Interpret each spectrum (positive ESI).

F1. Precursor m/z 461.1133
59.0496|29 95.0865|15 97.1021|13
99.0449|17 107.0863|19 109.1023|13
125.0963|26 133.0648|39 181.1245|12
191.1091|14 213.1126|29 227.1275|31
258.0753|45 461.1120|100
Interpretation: Small ions: 109.1023 C8H13+, 107.0863 C8H11+, 99.0449 C5H7O2+, 97.1021 C7H13+, 95.0865 C7H11+, 59.0496 C3H7O+. No confident formula. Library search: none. Elutes at 3.8 min.

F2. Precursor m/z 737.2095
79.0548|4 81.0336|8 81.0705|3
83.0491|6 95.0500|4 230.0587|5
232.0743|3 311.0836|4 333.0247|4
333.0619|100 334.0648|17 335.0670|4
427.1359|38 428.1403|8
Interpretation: Formula candidates: C37H37O16+, score 0.23. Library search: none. Elutes at 3.0 min.

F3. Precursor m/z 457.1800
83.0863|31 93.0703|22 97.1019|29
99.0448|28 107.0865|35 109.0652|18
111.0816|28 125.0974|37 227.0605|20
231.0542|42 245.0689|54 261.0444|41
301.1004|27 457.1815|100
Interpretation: Ion formula probably C20H34KO9+. This ion alone may not settle the call. Confidence 0.56. Elutes at 3.7 min.
Peak formulas, by exact mass: 83.0863 C6H11+ | 93.0703 C7H9+ | 97.1019 C7H13+ | 99.0448 C5H7O2+ | 107.0865 C8H11+ | 109.0652 C7H9O+ | 111.0816 C7H11O+ | 125.0974 C8H13O+ | 457.1815 C20H34KO9+ (precursor)

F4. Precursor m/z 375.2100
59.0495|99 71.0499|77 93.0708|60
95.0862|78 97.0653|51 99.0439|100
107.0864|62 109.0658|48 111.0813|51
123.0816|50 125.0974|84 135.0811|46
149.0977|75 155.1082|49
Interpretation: Small ions: 125.0974 C8H13O+, 123.0816 C8H11O+, 111.0813 C7H11O+, 109.0658 C7H9O+, 107.0864 C8H11+, 95.0862 C7H11+, 93.0708 C7H9+, 59.0495 C3H7O+. No confident formula. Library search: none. Elutes at 3.8 min.

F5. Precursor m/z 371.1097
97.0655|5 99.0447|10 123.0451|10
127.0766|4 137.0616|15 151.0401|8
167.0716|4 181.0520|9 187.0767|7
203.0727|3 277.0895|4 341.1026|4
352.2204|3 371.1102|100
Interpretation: Ion formula C18H20NaO7+; adduct and structure open. This ion alone may not settle the call. Confidence 0.95. Elutes at 2.3 min.
Peak formulas, by exact mass: 97.0655 C6H9O+ | 99.0447 C5H7O2+ | 123.0451 C7H7O2+ | 127.0766 C7H11O2+ | 151.0401 C8H7O3+ | 167.0716 C9H11O3+ | 187.0767 C12H11O2+ | 371.1102 C18H20NaO7+ (precursor)

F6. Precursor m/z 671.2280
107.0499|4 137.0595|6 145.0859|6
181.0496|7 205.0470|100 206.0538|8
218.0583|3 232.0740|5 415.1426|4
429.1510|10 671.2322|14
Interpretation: Formula candidates: C32H40NaO14+, score 0.22. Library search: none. Elutes at 2.7 min.

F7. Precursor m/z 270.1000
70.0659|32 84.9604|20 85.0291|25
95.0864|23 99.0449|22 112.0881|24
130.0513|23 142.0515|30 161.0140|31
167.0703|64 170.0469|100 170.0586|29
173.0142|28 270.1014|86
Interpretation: Small ions: 99.0449 C5H7O2+, 95.0864 C7H11+, 85.0291 C4H5O2+, 70.0659 C4H8N+. Possible markers: 70.0659 (proline immonium). No confident formula. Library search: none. Elutes at 0.4 min.

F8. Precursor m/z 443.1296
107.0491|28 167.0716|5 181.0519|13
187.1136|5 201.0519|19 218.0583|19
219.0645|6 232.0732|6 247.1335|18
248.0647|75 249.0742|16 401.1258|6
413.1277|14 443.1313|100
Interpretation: Ion formula probably C21H24NaO9+. May be an in-source fragment. Confidence 0.57. Elutes at 2.7 min.
Peak formulas, by exact mass: 107.0491 C7H7O+ | 167.0716 C9H11O3+ | 201.0519 C10H10NaO3+ | 247.1335 C15H19O3+ | 401.1258 C21H21O8+ | 443.1313 C21H24NaO9+ (precursor)

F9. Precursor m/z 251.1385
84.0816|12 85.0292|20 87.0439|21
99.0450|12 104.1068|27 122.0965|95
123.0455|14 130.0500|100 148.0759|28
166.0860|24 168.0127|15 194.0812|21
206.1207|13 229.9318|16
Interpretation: Ion formula probably C13H19N2O3+. Confidence 0.57. Elutes at 0.5 min.
Peak formulas, by exact mass: 84.0816 C5H10N+ | 85.0292 C4H5O2+ | 87.0439 C4H7O2+ | 99.0450 C5H7O2+ | 104.1068 C5H14NO+ | 122.0965 C8H12N+ | 130.0500 C5H8NO3+ | 148.0759 C9H10NO+ | 166.0860 C9H12NO2+ | 194.0812 C10H12NO3+

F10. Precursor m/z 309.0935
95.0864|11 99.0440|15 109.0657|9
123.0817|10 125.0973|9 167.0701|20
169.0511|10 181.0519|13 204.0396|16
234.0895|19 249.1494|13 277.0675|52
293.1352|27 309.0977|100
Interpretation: Losses from the precursor: CH4O to 277.0675. Small ions: 125.0973 C8H13O+, 123.0817 C8H11O+, 109.0657 C7H9O+, 95.0864 C7H11+. No confident formula. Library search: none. Elutes at 2.2 min.

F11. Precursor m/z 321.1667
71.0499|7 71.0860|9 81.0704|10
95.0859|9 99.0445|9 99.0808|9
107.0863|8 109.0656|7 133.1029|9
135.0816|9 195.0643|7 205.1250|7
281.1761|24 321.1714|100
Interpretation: Small ions: 109.0656 C7H9O+, 107.0863 C8H11+, 95.0859 C7H11+, 81.0704 C6H9+, 71.0860 C5H11+. No confident formula. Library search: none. Elutes at 4.1 min.

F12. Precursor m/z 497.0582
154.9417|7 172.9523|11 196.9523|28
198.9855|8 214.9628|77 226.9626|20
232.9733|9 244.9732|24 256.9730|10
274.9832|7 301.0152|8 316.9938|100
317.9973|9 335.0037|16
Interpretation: Reads as inorganic or metal-containing ion. Confidence 0.80. Elutes at 0.3 min.

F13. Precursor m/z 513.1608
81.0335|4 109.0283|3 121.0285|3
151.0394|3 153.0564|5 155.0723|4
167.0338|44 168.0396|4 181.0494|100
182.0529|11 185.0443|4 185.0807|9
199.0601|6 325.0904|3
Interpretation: C23H29O13+; most likely C23H28O13 as [M+H]+. No structure assigned. This scan alone may not settle the call. Confidence 0.92. Elutes at 2.6 min.
Peak formulas, by exact mass: 167.0338 C8H7O4+ | 181.0494 C9H9O4+ | 185.0443 C8H9O5+ | 185.0807 C9H13O4+ | 199.0601 C9H11O5+

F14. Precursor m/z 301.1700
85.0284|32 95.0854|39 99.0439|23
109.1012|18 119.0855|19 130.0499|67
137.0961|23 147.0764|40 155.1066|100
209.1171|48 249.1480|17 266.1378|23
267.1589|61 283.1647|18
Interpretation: Small ions: 119.0855 C9H11+, 109.1012 C8H13+, 95.0854 C7H11+, 85.0284 C4H5O2+. No confident formula. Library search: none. Elutes at 2.6 min.

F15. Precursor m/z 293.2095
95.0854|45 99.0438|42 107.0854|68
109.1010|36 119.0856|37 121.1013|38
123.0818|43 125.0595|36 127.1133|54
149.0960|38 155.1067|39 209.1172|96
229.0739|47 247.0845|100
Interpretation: Ion formula C18H29O3+; adduct and structure open. Confidence 0.99. Elutes at 3.3 min.
Peak formulas, by exact mass: 95.0854 C7H11+ | 99.0438 C5H7O2+ | 107.0854 C8H11+ | 109.1010 C8H13+ | 119.0856 C9H11+ | 121.1013 C9H13+ | 125.0595 C7H9O2+ | 149.0960 C10H13O+ | 155.1067 C9H15O2+ | 209.1172 C12H17O3+

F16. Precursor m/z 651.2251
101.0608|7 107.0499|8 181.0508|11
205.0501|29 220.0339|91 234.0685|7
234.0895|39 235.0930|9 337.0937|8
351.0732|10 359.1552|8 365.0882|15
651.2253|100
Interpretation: Small ions: 101.0608 C5H9O2+. Formula candidates: C29H40NaO15+, score 0.33. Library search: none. Elutes at 2.8 min.

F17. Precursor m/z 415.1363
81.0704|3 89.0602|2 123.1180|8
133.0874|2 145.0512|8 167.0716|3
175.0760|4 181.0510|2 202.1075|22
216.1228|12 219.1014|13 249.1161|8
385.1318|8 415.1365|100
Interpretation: Small ions: 123.1180 C9H15+, 89.0602 C4H9O2+, 81.0704 C6H9+. No confident formula. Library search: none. Elutes at 2.1 min.

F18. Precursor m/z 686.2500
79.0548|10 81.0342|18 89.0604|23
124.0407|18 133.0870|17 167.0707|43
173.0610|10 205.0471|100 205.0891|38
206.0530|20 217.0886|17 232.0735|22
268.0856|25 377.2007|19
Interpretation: Small ions: 89.0604 C4H9O2+, 79.0548 C6H7+. Possible markers: 89.0604 (polyethylene glycol unit). No confident formula. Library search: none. Elutes at 3.0 min.

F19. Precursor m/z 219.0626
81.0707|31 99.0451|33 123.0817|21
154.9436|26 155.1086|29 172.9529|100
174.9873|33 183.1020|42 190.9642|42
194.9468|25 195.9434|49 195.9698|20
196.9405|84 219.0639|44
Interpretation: Ion formula C10H12NaO4+; adduct and structure open. This ion alone may not settle the call. Some main peaks are unassigned, so the spectrum may be mixed. Elutes at 1.6 min.

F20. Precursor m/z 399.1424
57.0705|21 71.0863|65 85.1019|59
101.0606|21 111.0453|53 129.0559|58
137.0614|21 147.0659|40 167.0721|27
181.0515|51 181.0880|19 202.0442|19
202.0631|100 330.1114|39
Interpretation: Small ions: 111.0453 C6H7O2+, 101.0606 C5H9O2+, 85.1019 C6H13+, 71.0863 C5H11+, 57.0705 C4H9+. No confident formula. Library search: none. Elutes at 2.5 min.

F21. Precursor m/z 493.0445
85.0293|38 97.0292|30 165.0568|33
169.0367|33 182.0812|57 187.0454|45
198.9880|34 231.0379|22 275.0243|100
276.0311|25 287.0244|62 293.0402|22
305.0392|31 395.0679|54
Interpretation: Losses from the precursor: H3PO4 to 395.0679. Small ions: 85.0293 C4H5O2+. No confident formula. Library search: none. Elutes at 0.3 min.

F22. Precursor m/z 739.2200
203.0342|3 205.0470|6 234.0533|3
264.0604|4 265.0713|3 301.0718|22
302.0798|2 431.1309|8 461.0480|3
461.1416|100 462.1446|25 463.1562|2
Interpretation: Formula candidates: C35H40NaO16+, score 0.12. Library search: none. Elutes at 1.9 min.

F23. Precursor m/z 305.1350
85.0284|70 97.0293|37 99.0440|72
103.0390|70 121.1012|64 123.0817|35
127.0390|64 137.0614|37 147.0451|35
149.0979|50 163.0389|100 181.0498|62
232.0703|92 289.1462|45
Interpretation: Small ions: 123.0817 C8H11O+, 121.1012 C9H13+, 103.0390 C4H7O3+, 97.0293 C5H5O2+, 85.0284 C4H5O2+. No confident formula. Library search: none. Elutes at 2.1 min.

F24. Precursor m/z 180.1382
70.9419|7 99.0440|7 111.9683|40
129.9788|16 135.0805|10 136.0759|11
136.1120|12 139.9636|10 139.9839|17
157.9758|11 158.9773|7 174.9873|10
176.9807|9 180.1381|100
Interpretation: Ion formula probably C11H18NO+. Elutes at 0.7 min.

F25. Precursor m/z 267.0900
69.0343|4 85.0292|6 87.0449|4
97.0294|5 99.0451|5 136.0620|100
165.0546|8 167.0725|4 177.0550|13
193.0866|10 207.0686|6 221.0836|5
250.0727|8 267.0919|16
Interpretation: Formula candidates: C11H15N4O2S+, score 0.52; C13H16ClN2O2+, score 0.42. The first would be C11H14N4O2S as [M+H]+. If C11H15N4O2S+: fragment formulas: 221.0836 C10H13N4S+, 207.0686 C9H11N4S+, 99.0451 C5H7O2+, 97.0294 C5H5O2+, 87.0449 C4H7O2+, 85.0292 C4H5O2+, 69.0343 C4H5O+. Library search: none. Elutes at 0.4 min.

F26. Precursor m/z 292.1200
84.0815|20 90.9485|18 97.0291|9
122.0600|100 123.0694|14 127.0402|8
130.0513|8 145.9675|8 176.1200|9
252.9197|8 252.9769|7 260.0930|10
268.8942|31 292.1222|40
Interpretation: Losses from the precursor: CH4O to 260.0930. Small ions: 84.0815 C5H10N+. Possible markers: 84.0815 (lysine or pipecolate immonium). No confident formula. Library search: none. Elutes at 0.5 min.

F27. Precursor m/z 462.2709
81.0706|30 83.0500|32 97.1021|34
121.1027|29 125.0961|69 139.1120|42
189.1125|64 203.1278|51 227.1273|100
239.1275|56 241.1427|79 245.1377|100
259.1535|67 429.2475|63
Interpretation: Ion formula probably C22H40NO9+. This scan alone may not settle the call. Confidence 0.89. Elutes at 4.1 min.
Peak formulas, by exact mass: 81.0706 C6H9+ | 83.0500 C5H7O+ | 97.1021 C7H13+ | 125.0961 C8H13O+ | 139.1120 C9H15O+ | 189.1125 C9H17O4+ | 203.1278 C10H19O4+ | 227.1273 C12H19O4+ | 239.1275 C13H19O4+ | 241.1427 C13H21O4+ | 245.1377 C12H21O5+ | 259.1535 C13H23O5+

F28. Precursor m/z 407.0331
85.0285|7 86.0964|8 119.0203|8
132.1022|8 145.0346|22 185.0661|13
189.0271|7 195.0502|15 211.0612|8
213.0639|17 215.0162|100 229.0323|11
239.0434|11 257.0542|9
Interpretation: Small ions: 86.0964 C5H12N+, 85.0285 C4H5O2+. Formula candidates: C12H15N4O8S2+, score 0.15. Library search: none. Elutes at 0.3 min.

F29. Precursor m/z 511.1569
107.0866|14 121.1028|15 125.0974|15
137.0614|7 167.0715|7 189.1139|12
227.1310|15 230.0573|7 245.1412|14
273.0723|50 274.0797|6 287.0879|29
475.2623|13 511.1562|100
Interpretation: Small ions: 125.0974 C8H13O+, 107.0866 C8H11+. No confident formula. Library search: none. Elutes at 3.5 min.

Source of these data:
Source: Homo sapiens
MS platform: Q Exactive
Preparation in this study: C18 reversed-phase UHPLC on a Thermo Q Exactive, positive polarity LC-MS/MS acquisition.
Method: C18 RP-UHPLC, positive mode, Q Exactive
Material: feces
Dataset: ONR HumanStudy
MassIVE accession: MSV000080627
